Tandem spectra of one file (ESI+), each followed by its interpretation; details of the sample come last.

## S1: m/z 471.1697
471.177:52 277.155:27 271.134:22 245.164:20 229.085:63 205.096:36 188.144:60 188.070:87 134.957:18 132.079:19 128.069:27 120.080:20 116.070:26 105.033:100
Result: Tentatively CC(=O)NC1CC(=O)OC1C(O)C(=O)NC(CC(C)C)C1Cc2cccc(O)c2C(=O)O1 (C22H28N2O8, [M+Na]+). This scan alone may not settle the call. Confidence 0.57. Eluted at 6.9 min.
Annotated peaks: 105.033: C7H5O+ | 116.070: C5H10NO2+ | 188.070: C11H10NO2+ | 188.144: C13H18N+ | 229.085: C14H13O3+
Structure candidates for C22H28N2O8 [M+Na]+, most likely first: CC(=O)NC1CC(=O)OC1C(O)C(=O)NC(CC(C)C)C1Cc2cccc(O)c2C(=O)O1 57% | not listed 43%

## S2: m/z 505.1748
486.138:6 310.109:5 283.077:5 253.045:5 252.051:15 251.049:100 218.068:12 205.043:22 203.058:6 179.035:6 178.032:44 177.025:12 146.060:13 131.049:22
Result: Likely formula C28H28N2O5S ([M+H]+, ion C28H29N2O5S+). This scan alone may not settle the call. Confidence 0.77. Eluted at 7.6 min.
Annotated peaks: 131.049: C9H7O+ | 146.060: C9H8NO+ | 178.032: C9H8NOS+ | 205.043: C10H9N2OS+ | 253.045: C15H9O4+ | 283.077: C17H15O2S+

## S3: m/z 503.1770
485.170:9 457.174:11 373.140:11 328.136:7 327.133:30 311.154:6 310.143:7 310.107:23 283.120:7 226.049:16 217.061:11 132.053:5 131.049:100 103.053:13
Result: Likely formula C28H26N2O7 ([M+H]+, ion C28H27N2O7+). Confidence 0.89. Eluted at 7.4 min.
Annotated peaks: 103.053: C8H7+ | 131.049: C9H7O+ | 217.061: C11H9N2O3+ | 226.049: C13H8NO3+ | 283.120: C20H15N2+ | 310.107: C18H16NO4+ (C10H11NO3 lost) | 310.143: C19H20NO3+ (C9H7NO4 lost) | 311.154: C22H19N2+ (C6H8O7 lost) | 457.174: C27H25N2O5+ (CH2O2 lost) | 485.170: C28H25N2O6+ (H2O lost)

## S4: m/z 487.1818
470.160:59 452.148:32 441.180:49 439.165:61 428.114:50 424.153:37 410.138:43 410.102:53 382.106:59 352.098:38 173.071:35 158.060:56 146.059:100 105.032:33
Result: Likely formula C28H26N2O6 ([M+H]+, ion C28H27N2O6+). Confidence 0.75. Eluted at 7.5 min.
Annotated peaks: 105.032: C7H5O+ | 146.059: C9H8NO+ | 158.060: C10H8NO+ | 173.071: C10H9N2O+ | 382.106: C24H16NO4+ (C4H11NO2 lost) | 410.102: C25H16NO5+ (C3H11NO lost) | 410.138: C26H20NO4+ (C2H7NO2 lost) | 424.153: C27H22NO4+ (CH5NO2 lost) | 428.114: C25H18NO6+ (C3H9N lost) | 439.165: C27H23N2O4+ (CH4O2 lost) | 441.180: C27H25N2O4+ (CH2O2 lost) | 452.148: C28H22NO5+ (H2O + NH3 lost) | 470.160: C28H24NO6+ (NH3 lost)

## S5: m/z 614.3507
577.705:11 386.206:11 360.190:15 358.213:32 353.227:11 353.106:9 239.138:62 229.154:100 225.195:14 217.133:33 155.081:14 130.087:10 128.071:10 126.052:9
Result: Likely formula C32H47N5O7 ([M+H]+, ion C32H48N5O7+). This scan alone may not settle the call. Confidence 0.90. Eluted at 7.2 min.
Annotated peaks: 128.071: C6H10NO2+ | 130.087: C6H12NO2+ | 155.081: C7H11N2O2+ | 217.133: C13H17N2O+ | 225.195: C13H25N2O+ | 229.154: C11H21N2O3+ | 239.138: C12H19N2O3+ | 353.106: C14H17N4O7+

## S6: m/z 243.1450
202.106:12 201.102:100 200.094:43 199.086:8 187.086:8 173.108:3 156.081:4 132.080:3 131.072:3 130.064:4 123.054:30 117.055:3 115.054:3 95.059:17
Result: Tentative formulas, best first: C15H19N2O+ (score 0.24, explains 86%). Eluted at 7.4 min.

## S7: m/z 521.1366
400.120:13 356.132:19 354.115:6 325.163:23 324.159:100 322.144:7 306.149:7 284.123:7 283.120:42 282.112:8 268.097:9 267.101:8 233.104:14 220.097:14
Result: Tentative formulas, best first: C23H25N2O12+ (score 0.19, explains 100%). Eluted at 7.5 min.

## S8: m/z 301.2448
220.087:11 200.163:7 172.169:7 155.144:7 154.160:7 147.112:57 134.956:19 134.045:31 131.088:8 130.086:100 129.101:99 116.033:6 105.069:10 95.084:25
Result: Tentatively Lys-C10:0, CCCCCCCCCC(=O)NC(CCCCN)C(=O)O (C16H32N2O3, [M+H]+). This scan alone may not settle the call. Confidence 0.66. Eluted at 6.8 min.
Annotated peaks: 95.084: C7H11+ | 105.069: C8H9+ (C8H24N2O3 lost) | 116.033: C4H6NO3+ (C12H27N lost) | 129.101: C6H13N2O+ (C10H20O2 lost) | 130.086: C6H12NO2+ (C10H21NO lost) | 147.112: C6H15N2O2+ (C10H18O lost) | 154.160: C10H20N+ (C6H13NO3 lost) | 155.144: C10H19O+ (C6H14N2O2 lost) | 172.169: C10H22NO+ (C6H11NO2 lost) | 200.163: C11H22NO2+ (C5H11NO lost)
Structure candidates for C16H32N2O3 [M+H]+, most likely first: Lys-C10:0, CCCCCCCCCC(=O)NC(CCCCN)C(=O)O 66% | not listed 34%

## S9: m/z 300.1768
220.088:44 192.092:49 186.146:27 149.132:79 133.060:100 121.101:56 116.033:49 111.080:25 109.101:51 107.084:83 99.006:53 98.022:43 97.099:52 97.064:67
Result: Tentative composition C15H26NO5+. This scan alone may not settle the call. Confidence 0.68. Eluted at 7.0 min.
Annotated peaks: 97.064: C6H9O+ | 97.099: C7H13+ | 98.022: C4H4NO2+ | 99.006: C4H3O3+ | 107.084: C8H11+ (C7H15NO5 lost) | 109.101: C8H13+ (C7H13NO5 lost) | 111.080: C7H11O+ (C8H15NO4 lost) | 116.033: C4H6NO3+ (C11H20O2 lost) | 121.101: C9H13+ (C6H13NO5 lost) | 149.132: C11H17+ (C4H9NO5 lost) | 186.146: C10H20NO2+ (C5H6O3 lost)

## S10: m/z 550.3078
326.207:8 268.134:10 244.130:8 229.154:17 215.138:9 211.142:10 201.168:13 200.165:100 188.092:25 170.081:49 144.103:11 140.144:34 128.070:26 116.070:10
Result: Low-mass fragments fit 144.103 C7H14NO2+, 140.144 C9H18N+, 116.070 C5H10NO2+. Eluted at 6.9 min.

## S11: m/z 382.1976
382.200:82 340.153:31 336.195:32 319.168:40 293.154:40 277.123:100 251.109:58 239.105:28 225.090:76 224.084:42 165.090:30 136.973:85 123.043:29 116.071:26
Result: Tentative composition C23H28NO4+. Confidence 0.59. Eluted at 6.8 min.
Annotated peaks: 116.071: C5H10NO2+ | 123.043: C7H7O2+ | 165.090: C10H13O2+ | 225.090: C15H13O2+ (C8H15NO2 lost) | 239.105: C16H15O2+ (C7H13NO2 lost) | 277.123: C19H17O2+ (C4H11NO2 lost) | 293.154: C20H21O2+ (C3H7NO2 lost) | 319.168: C22H23O2+ (CH5NO2 lost) | 336.195: C22H26NO2+ (CH2O2 lost) | 340.153: C20H22NO4+ (C3H6 lost) | 382.200: precursor

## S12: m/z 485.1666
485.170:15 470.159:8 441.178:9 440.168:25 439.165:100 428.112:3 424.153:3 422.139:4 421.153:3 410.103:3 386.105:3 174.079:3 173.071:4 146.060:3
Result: Likely formula C28H24N2O6 ([M+H]+, ion C28H25N2O6+). Confidence 0.77. Eluted at 7.5 min.
Annotated peaks: 422.139: C27H20NO4+ (CH5NO2 lost) | 439.165: C27H23N2O4+ (CH2O2 lost) | 441.178: C27H25N2O4+ (CO2 lost) | 485.170: precursor

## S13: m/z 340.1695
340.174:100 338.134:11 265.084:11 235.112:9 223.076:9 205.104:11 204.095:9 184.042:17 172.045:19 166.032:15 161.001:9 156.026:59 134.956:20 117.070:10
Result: Tentative composition C15H27NNaO6+. Another ion of the same compound would help confirm this. Eluted at 7.4 min.

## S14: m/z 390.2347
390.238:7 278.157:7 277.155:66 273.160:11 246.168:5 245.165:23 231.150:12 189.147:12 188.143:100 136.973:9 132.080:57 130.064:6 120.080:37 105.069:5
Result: Tentative composition C21H32N3O4+. Confidence 0.78. Eluted at 6.9 min.
Annotated peaks: 105.069: C8H9+ | 130.064: C9H8N+ | 132.080: C9H10N+ | 188.143: C13H18N+ | 231.150: C14H19N2O+ (C7H13NO3 lost) | 245.165: C15H21N2O+ (C6H11NO3 lost) | 273.160: C16H21N2O2+ (C5H11NO2 lost) | 390.238: precursor

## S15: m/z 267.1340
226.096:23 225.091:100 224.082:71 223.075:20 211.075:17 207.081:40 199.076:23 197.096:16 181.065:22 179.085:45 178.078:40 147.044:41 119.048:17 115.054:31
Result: Reads as calcium adduct ion (CaC9H25NO5+). Confidence 0.60. Eluted at 7.2 min.

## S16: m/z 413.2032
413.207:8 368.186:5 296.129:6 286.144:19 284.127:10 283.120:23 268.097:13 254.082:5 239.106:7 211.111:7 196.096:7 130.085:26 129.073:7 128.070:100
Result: Tentative formulas, best first: C23H29N2O5+ (score 0.16, explains 93%). Eluted at 7.5 min.

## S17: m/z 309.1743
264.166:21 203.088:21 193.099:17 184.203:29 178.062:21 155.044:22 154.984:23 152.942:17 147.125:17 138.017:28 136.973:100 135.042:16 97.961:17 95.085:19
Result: Losses from the precursor: C6H10O5 to 147.125. Low-mass fragments fit 147.125 C5H15N4O+. Eluted at 7.6 min.

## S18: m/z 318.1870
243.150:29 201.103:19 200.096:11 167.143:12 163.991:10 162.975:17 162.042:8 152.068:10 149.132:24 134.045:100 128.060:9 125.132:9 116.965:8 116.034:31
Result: Tentative composition C15H28NO6+. Confidence 0.65. Eluted at 7.4 min.
Annotated peaks: 116.034: C4H6NO3+ | 125.132: C9H17+ (C6H11NO6 lost) | 134.045: C4H8NO4+ (C11H20O2 lost) | 149.132: C11H17+ (C4H11NO6 lost) | 167.143: C11H19O+ (C4H9NO5 lost)
Structure candidates for C15H27NO6 [M+H]+, most likely first: 3-hydroxyundecanoyl aspartic acid, CCCCCCCCC(O)CC(=O)NC(CC(=O)O)C(=O)O (in silico) 11% | not listed 89%

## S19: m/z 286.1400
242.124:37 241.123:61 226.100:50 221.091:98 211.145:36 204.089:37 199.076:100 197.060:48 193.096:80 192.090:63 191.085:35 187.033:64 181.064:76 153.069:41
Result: Reads as calcium adduct ion (CaC11H27O4Na+). Confidence 0.52. Eluted at 7.2 min.

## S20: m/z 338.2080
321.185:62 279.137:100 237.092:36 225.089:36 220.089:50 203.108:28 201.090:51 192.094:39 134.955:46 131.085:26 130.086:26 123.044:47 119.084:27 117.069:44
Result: Losses from the precursor: C3H9N to 279.137. Tentative formulas, best first: C22H28NO2+ (score 0.84, explains 78%). The first would be C22H27NO2 as [M+H]+. Assuming C22H28NO2+: fragments: 321.185 C22H25O2+, 279.137 C19H19O2+, 237.092 C16H13O2+, 225.089 C15H13O2+, 203.108 C13H15O2+, 201.090 C13H13O2+, 131.085 C10H11+, 130.086 C6H12NO2+, 123.044 C7H7O2+, 119.084 C9H11+, 117.069 C9H9+. Eluted at 7.2 min.

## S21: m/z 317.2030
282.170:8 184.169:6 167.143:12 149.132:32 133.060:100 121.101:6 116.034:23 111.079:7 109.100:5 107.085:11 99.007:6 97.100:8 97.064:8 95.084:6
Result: Low-mass fragments fit 149.132 C11H17+, 97.100 C7H13+. Tentative formulas, best first: C15H29N2O5+ (score 0.20, explains 94%). Eluted at 7.1 min.

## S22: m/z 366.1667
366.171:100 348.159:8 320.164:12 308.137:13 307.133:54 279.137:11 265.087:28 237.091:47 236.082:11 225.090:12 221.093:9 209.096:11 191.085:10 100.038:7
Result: Tentative composition C22H24NO4+. Confidence 0.81. Eluted at 7.2 min.
Annotated peaks: 100.038: C4H6NO2+ | 191.085: C15H11+ (C7H13NO4 lost) | 209.096: C15H13O+ (C7H11NO3 lost) | 221.093: C16H13O+ (C6H11NO3 lost) | 225.090: C15H13O2+ (C7H11NO2 lost) | 237.091: C16H13O2+ (C6H11NO2 lost) | 279.137: C19H19O2+ (C3H5NO2 lost) | 307.133: C20H19O3+ (C2H5NO lost) | 320.164: C21H22NO2+ (CH2O2 lost) | 348.159: C22H22NO3+ (H2O lost) | 366.171: precursor

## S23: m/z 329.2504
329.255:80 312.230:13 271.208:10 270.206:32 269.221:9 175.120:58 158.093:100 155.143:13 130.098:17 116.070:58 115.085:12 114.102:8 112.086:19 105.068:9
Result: Tentatively C10:0 N-Acyl Arginine, CCCCCCCCCC(=O)NC(CCCNC(=N)N)C(=O)O or a related isomer (C16H32N4O3, [M+H]+). The candidate was generated in silico. Likely class: Carboxylic acids and derivatives. Confidence 0.76. Eluted at 6.9 min.
Annotated peaks: 105.068: C8H9+ | 112.086: C5H10N3+ | 114.102: C5H12N3+ | 115.085: C5H11N2O+ | 116.070: C5H10NO2+ | 130.098: C5H12N3O+ (C11H21NO2 lost) | 155.143: C10H19O+ (C6H14N4O2 lost) | 269.221: C15H29N2O2+ (CH4N2O lost) | 270.206: C15H28NO3+ (CH5N3 lost) | 312.230: C16H30N3O3+ (NH3 lost) | 329.255: precursor
Structure candidates for C16H32N4O3 [M+H]+, most likely first: C10:0 N-Acyl Arginine, CCCCCCCCCC(=O)NC(CCCNC(=N)N)C(=O)O (in silico) 76% | not listed 24%

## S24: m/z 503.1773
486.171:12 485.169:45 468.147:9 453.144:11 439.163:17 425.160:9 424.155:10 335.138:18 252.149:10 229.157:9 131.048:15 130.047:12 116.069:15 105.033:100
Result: Likely formula C28H26N2O7 ([M+H]+, ion C28H27N2O7+). Confidence 0.73. Eluted at 6.9 min.
Annotated peaks: 105.033: C7H5O+ | 116.069: C5H10NO2+ | 131.048: C9H7O+ | 229.157: C16H21O+ | 424.155: C27H22NO4+ (CH5NO3 lost) | 439.163: C27H23N2O4+ (CH2O2 + H2O lost) | 453.144: C27H21N2O5+ (CH6O2 lost) | 468.147: C28H22NO6+ (H2O + NH3 lost) | 485.169: C28H25N2O6+ (H2O lost)

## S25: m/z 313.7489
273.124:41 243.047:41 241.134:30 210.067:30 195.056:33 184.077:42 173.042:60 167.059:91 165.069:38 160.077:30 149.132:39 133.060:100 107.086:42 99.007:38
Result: Low-mass fragments fit 107.086 C8H11+. Eluted at 7.0 min.

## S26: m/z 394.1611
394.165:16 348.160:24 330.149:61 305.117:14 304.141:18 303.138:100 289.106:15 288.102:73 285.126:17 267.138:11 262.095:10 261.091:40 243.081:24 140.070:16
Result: Tentative formulas, best first: C23H24NO5+ (score 0.55, explains 100%). Assuming C23H24NO5+: main product ions: 348.160 C22H22NO3+, 330.149 C22H20NO2+, 305.117 C20H17O3+, 303.138 C21H19O2+, 288.102 C19H14NO2+, 285.126 C21H17O+, 267.138 C18H19O2+, 261.091 C18H13O2+, 243.081 C18H11O+, 140.070 C7H10NO2+. Eluted at 7.0 min.

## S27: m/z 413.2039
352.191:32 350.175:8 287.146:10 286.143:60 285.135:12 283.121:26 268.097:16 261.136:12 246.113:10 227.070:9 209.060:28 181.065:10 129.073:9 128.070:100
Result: Tentative composition C23H29N2O5+. Confidence 0.81. Eluted at 7.2 min.
Annotated peaks: 128.070: C6H10NO2+ | 181.065: C13H9O+ | 209.060: C14H9O2+ | 227.070: C14H11O3+ (C9H18N2O2 lost) | 246.113: C14H16NO3+ (C9H13NO2 lost) | 261.136: C18H17N2+ (C5H12O5 lost) | 268.097: C16H14NO3+ (C7H15NO2 lost) | 283.121: C20H15N2+ (C3H14O5 lost) | 285.135: C20H17N2+ (C3H12O5 lost) | 286.143: C17H20NO3+ (C6H9NO2 lost) | 350.175: C22H24NO3+ (CH5NO2 lost) | 352.191: C22H26NO3+ (CH3NO2 lost)

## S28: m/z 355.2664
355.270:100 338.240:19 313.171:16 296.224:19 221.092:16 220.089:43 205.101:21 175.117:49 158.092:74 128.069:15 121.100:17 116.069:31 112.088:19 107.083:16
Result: Likely formula C18H34N4O3 ([M+H]+, ion C18H35N4O3+). Confidence 0.78. Eluted at 7.6 min.
Annotated peaks: 107.083: C8H11+ | 116.069: C5H10NO2+ | 121.100: C9H13+ | 128.069: C6H10NO2+ | 158.092: C6H12N3O2+ (C12H23NO lost) | 175.117: C6H15N4O2+ (C12H20O lost) | 296.224: C17H30NO3+ (CH5N3 lost) | 338.240: C18H32N3O3+ (NH3 lost) | 355.270: precursor

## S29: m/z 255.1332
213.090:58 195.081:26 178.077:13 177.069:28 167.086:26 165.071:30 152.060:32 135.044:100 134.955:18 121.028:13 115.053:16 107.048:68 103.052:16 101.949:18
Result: Tentative formulas, best first: C17H19O2+ (score 0.41, explains 84%). Eluted at 7.2 min.

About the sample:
Source: Photorhabdus or Xenorhabdus
Instrument: impact
Preparation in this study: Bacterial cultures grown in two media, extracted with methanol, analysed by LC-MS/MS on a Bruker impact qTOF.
Method: Bruker impact qTOF LC-MS/MS
Extract: methanol
Material: bacterial culture extract
Title: PhotoXeno Thai screen
Keywords: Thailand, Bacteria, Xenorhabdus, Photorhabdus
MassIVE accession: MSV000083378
